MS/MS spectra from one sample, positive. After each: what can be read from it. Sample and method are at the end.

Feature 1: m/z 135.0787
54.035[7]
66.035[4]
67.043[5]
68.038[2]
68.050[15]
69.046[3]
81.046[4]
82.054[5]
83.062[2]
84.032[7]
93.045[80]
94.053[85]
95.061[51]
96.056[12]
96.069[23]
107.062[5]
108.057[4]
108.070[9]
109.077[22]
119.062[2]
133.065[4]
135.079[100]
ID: Low-mass fragments fit 95.061 C5H7N2+, 68.050 C4H6N+. It comes off at 721 s.

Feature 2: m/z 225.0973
68.051[3]
71.062[5] "C3H7N2+"
95.061[16] "C5H7N2+"
96.056[7] "C4H6N3+"
113.082[54] "C4H9N4+"
114.087[3]
120.057[4]
137.082[100] "C6H9N4+ loss of C3H4O3"
138.086[8]
141.077[20] "C5H9N4O+ loss of C4H4O2"
155.093[22] "C6H11N4O+ loss of C3H2O2"
161.082[10] "C8H9N4+ loss of CH2O2 + H2O"
165.077[63] "C7H9N4O+ loss of C2H4O2"
166.083[4]
179.093[75] "C8H11N4O+ loss of CH2O2"
180.096[8]
183.088[45] "C7H11N4O2+ loss of C2H2O"
184.094[4]
197.106[16]
207.087[6] "C9H11N4O2+ loss of H2O"
ID: C9H13N4O3+; most likely C9H12N4O3 as [M+H]+. No structure assigned. Estimated probability 0.85. It comes off at 722 s.

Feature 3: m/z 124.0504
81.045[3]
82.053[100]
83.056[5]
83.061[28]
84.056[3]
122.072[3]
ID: C5H6N3O+; most likely C5H5N3O as [M+H]+. No structure assigned. Estimated probability 0.75. It comes off at 725 s.
Candidates for C5H5N3O [M+H]+, with the chance of each: Pyrazinamide, NC(=O)c1cnccn1, p=16% | 5-(isocyanatomethyl)-1H-imidazole, O=C=NCc1cnc[nH]1, p=3% | not listed, p=81%

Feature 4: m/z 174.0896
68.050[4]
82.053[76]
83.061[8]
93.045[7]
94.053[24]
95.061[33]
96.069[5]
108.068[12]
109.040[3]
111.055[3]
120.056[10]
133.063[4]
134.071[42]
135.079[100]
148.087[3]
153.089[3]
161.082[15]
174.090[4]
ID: Low-mass fragments fit 95.061 C5H7N2+, 83.061 C4H7N2+. It comes off at 724 s.

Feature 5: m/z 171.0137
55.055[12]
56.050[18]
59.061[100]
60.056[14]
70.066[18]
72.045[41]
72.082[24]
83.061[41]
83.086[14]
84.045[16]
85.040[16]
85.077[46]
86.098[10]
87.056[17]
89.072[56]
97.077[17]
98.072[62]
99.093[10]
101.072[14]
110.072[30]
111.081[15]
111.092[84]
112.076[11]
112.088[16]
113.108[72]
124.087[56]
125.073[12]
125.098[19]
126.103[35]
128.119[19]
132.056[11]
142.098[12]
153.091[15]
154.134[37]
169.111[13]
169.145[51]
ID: Unknown. It comes off at 720 s.

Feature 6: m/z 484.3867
74.098[3]
85.103[4]
89.060[100] "C4H9O2+"
90.064[4]
124.988[3]
133.086[59] "C6H13O3+"
177.101[3]
177.115[17]
195.124[3]
283.180[12]
327.201[65] "C14H31O8+"
328.210[6]
380.279[3]
484.389[6] "C24H54NO8+ (precursor)"
ID: C24H54NO8+; most likely C24H50O8 as [M+NH4]+. No structure assigned. Likely class: Organooxygen compounds. Estimated probability 0.82. It comes off at 719 s.
Candidates for C24H50O8 [M+NH4]+, with the chance of each: CCCCCCCCC(C)OCCOCCOCCOCCOCCOCCOCCO (in silico), p=7% | CCCCCCCCCCOCCOCCOCCOCCOCCOCCOCCO, p=5% | CCCCCCC(CCC)OCCOCCOCCOCCOCCOCCOCCO, p=5% | CCCCCC(CCCC)OCCOCCOCCOCCOCCOCCOCCO, p=4% | CCCCCCCC(CC)OCCOCCOCCOCCOCCOCCOCCO (in silico), p=3% | not listed, p=76%

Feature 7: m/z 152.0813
57.058[4]
60.045[6] "C2H6NO+ loss of C5H4N2"
67.030[3]
69.045[5] "C3H5N2+ loss of C4H5NO"
69.993[11]
72.045[2]
82.053[3]
83.061[8] "C4H7N2+ loss of C3H3NO"
84.069[4]
93.045[3]
94.053[6]
95.061[2]
97.077[5] "C5H9N2+ loss of C2HNO"
110.072[67] "C5H8N3+ loss of C2H2O"
111.056[7] "C5H7N2O+ loss of C2H3N"
111.079[100]
112.051[3]
112.063[2]
112.088[5]
113.071[2]
122.072[6] "C6H8N3+ loss of CH2O"
124.087[22] "C6H10N3+ loss of CO"
134.071[6] "C7H8N3+ loss of H2O"
135.079[6]
136.087[3]
138.066[3]
150.066[5]
152.082[28] "C7H10N3O+ (precursor)"
ID: Ion formula probably C7H10N3O+. Estimated probability 0.80. It comes off at 722 s.

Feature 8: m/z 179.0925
56.014[2]
68.050[9] "C4H6N+"
69.045[4] "C3H5N2+"
70.066[3]
83.061[3]
95.061[30] "C5H7N2+ loss of C3H4N2O"
96.056[6] "C4H6N3+ loss of C4H5NO"
96.064[2]
97.040[5] "C4H5N2O+ loss of C4H6N2"
97.077[3]
98.072[3]
99.056[3]
109.076[2]
110.072[10] "C5H8N3+ loss of C3H3NO"
111.092[3]
112.087[3]
120.056[6] "C6H6N3+ loss of C2H5NO"
122.071[5] "C6H8N3+ loss of C2H3NO"
135.066[2]
136.087[9] "C7H10N3+ loss of HNCO"
137.082[100] "C6H9N4+ loss of C2H2O"
137.105[2]
138.067[3]
138.086[8]
138.102[5]
139.098[5]
161.082[4] "C8H9N4+ loss of H2O"
177.113[4]
179.093[24] "C8H11N4O+ (precursor)"
ID: C8H11N4O+; most likely C8H10N4O as [M+H]+. No structure assigned. Estimated probability 0.84. It comes off at 720 s.

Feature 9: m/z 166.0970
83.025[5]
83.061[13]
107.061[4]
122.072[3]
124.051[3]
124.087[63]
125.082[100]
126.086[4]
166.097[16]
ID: C8H12N3O+; most likely C8H11N3O as [M+H]+. No structure assigned. It comes off at 722 s.

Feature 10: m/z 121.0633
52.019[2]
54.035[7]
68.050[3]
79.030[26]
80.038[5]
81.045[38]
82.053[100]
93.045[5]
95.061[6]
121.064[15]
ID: Low-mass fragments fit 81.045 C4H5N2+, 54.035 C3H4N+. It comes off at 724 s.

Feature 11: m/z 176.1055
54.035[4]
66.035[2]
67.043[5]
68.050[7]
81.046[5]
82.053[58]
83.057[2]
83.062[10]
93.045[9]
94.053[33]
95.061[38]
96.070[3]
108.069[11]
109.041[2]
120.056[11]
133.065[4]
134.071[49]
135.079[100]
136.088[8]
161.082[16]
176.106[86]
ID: Low-mass fragments fit 83.062 C4H7N2+, 68.050 C4H6N+. It comes off at 720 s.

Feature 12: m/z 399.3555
57.071[10] "C4H9+"
71.087[3]
74.098[6] "C4H12N+"
83.087[5] "C6H11+"
95.017[3]
101.097[3]
142.940[8]
199.076[8]
296.264[5]
296.295[100] "C19H38NO+"
297.299[26]
299.167[8]
397.324[11]
ID: [M+H]+ of C23H46N2O3; a weak lead is pendecamaine, CCCCCCCCCCCCCCCC(=O)NCCC[N+](C)(C)CC(=O)[O-] or something close to it. Estimated probability 0.67. It comes off at 718 s.
Candidates for C23H46N2O3 [M+H]+, with the chance of each: pendecamaine, CCCCCCCCCCCCCCCC(=O)NCCC[N+](C)(C)CC(=O)[O-], p=67% | not listed, p=33%

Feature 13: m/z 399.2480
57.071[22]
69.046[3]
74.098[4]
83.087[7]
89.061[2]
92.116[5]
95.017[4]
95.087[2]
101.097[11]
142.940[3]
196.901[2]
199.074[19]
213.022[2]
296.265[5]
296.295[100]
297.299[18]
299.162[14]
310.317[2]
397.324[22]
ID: Composition C18H40O7P+; not identified further. It comes off at 719 s.

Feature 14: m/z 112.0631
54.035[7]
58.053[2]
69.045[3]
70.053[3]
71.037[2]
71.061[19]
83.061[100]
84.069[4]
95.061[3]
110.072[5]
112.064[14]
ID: Low-mass fragments fit 83.061 C4H7N2+, 71.061 C3H7N2+, 54.035 C3H4N+. It comes off at 721 s.

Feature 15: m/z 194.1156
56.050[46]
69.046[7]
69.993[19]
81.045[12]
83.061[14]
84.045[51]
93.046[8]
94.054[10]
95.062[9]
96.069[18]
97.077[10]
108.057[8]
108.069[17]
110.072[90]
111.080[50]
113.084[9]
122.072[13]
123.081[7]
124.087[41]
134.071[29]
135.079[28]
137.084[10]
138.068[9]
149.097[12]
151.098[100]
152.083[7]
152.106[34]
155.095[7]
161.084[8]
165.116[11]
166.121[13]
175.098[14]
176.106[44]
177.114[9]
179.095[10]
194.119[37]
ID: Ion formula probably C11H16NO2+. Another ion of the same compound would help confirm this. It comes off at 722 s.

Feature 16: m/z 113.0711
54.035[9] "C3H4N+ loss of C2H5NO"
56.050[3]
58.066[2]
68.050[5] "C4H6N+ loss of CH3NO"
70.066[34] "C4H8N+ loss of HNCO"
71.061[30] "C3H7N2+ loss of C2H2O"
72.045[3]
72.081[6]
73.077[4]
83.061[100] "C4H7N2+ loss of CH2O"
84.064[6]
85.077[5] "C4H9N2+ loss of CO"
95.061[7] "C5H7N2+ loss of H2O"
96.081[9]
97.076[3]
111.056[3]
111.092[69]
113.071[9] "C5H9N2O+ (precursor)"
ID: C5H9N2O+; most likely C5H8N2O as [M+H]+. No structure assigned. Estimated probability 0.83. It comes off at 720 s.

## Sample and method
Organism listed for the study: Law enforcement seizures, Powder
Material: seized new psychoactive substance powder dissolved in methanol
Extract: methanol
Dataset: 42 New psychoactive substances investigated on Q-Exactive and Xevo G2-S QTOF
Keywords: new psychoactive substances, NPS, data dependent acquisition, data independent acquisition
